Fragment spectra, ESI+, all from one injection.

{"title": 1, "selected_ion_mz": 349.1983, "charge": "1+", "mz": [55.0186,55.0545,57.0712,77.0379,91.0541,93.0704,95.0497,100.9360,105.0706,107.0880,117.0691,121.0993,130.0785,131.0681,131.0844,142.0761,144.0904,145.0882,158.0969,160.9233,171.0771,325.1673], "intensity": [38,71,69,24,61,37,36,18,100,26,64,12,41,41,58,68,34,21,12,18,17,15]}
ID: Low-mass fragments fit 171.0771 C7H11N2O3+, 105.0706 C8H9+, 95.0497 C6H7O+, 93.0704 C7H9+, 91.0541 C7H7+, 55.0545 C4H7+, 55.0186 C3H3O+. Often a marker: 91.0541 (benzyl or tropylium); isomers are possible. No confident formula. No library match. RT = 408 s

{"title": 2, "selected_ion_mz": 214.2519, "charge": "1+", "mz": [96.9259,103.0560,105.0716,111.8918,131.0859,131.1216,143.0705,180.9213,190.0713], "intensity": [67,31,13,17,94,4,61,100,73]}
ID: Tentative composition C14H32N+. Much of the strong signal is not assigned to this ion. RT = 407 s

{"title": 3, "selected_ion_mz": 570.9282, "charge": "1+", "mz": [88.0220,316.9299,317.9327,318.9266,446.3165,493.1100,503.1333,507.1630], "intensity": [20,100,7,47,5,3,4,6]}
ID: Reads as inorganic or metal-containing ion. Estimated probability 0.80. RT = 406 s

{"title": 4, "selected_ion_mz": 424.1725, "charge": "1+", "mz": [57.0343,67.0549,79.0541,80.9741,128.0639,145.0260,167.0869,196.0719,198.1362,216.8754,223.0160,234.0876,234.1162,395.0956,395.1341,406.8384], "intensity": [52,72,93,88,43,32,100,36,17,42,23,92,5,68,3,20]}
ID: Low-mass fragments fit 79.0541 C6H7+, 67.0549 C5H7+, 57.0343 C3H5O+. No confident formula. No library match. RT = 407 s

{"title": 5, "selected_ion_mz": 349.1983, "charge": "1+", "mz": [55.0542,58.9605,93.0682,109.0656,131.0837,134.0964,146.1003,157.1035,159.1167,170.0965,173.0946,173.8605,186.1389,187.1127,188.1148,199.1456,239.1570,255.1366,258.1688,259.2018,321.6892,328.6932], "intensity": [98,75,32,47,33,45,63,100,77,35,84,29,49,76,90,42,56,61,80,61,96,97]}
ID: Low-mass fragments fit 170.0965 C12H12N+, 159.1167 C12H15+, 134.0964 C9H12N+, 109.0656 C7H9O+, 55.0542 C4H7+. No confident formula. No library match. RT = 408 s

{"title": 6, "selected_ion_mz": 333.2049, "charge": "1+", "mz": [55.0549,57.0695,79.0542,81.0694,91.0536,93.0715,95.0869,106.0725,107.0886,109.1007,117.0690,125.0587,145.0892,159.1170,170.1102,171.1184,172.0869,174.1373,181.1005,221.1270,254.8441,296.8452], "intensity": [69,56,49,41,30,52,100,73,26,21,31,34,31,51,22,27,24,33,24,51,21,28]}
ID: Ion C20H29O4+, likely [M+H]+ of C20H28O4; structure open. RT = 404 s

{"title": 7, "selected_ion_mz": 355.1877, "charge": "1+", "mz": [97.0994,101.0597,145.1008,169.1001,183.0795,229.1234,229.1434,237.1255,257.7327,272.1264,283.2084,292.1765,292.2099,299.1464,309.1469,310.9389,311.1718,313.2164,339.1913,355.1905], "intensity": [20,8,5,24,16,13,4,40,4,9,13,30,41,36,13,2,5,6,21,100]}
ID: Tentative composition C20H28NaO4+. This scan alone may not settle the call. RT = 406 s

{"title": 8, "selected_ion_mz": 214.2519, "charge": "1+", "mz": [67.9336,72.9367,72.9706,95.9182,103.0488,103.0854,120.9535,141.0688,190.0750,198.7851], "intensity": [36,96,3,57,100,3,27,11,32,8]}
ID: Tentative composition C14H32N+. Much of the strong signal is not assigned to this ion. RT = 405 s

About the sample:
Sample origin: Tolypocladium inflatum
Instrument: 6545 Q-TOF LC/MS
Preparation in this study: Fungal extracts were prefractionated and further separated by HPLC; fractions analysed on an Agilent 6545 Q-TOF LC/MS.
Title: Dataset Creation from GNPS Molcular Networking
